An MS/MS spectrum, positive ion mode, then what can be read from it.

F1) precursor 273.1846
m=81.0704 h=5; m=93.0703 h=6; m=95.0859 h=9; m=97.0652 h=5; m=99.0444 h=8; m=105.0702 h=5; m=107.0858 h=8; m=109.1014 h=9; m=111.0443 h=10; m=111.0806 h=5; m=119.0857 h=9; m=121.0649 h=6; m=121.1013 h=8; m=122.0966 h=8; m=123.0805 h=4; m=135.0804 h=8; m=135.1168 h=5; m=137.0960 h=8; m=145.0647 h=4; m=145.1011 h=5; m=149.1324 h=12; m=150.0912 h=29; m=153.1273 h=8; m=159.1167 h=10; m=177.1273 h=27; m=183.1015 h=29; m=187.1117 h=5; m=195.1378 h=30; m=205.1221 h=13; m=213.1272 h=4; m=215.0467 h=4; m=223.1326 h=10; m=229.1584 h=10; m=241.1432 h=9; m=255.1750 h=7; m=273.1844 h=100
Best ion formula, uncertain: C18H25O2+. Confidence 0.79. RT = 7.5 min.
Peak assignments: 81.0704 C6H9+; 93.0703 C7H9+; 95.0859 C7H11+; 97.0652 C6H9O+; 99.0444 C5H7O2+; 105.0702 C8H9+; 107.0858 C8H11+; 109.1014 C8H13+; 111.0443 C6H7O2+; 111.0806 C7H11O+; 119.0857 C9H11+; 121.0649 C8H9O+; 135.0804 C9H11O+; 135.1168 C10H15+; 137.0960 C9H13O+; 145.0647 C10H9O+; 145.1011 C11H13+; 149.1324 C11H17+; 153.1273 C10H17O+; 159.1167 C12H15+; 177.1273 C12H17O+ loss of C6H8O; 187.1117 C13H15O+ loss of C5H10O; 195.1378 C12H19O2+ loss of C6H6; 205.1221 C13H17O2+ loss of C5H8; 213.1272 C15H17O+ loss of C3H8O; 229.1584 C16H21O+ loss of C2H4O; 255.1750 C18H23O+ loss of H2O; 273.1844 C18H25O2+ precursor

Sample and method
Source given for the study: environmental samples
MS platform: Q Exactive
Material: seawater dissolved organic matter
Extract: PPL solid-phase extraction
Project: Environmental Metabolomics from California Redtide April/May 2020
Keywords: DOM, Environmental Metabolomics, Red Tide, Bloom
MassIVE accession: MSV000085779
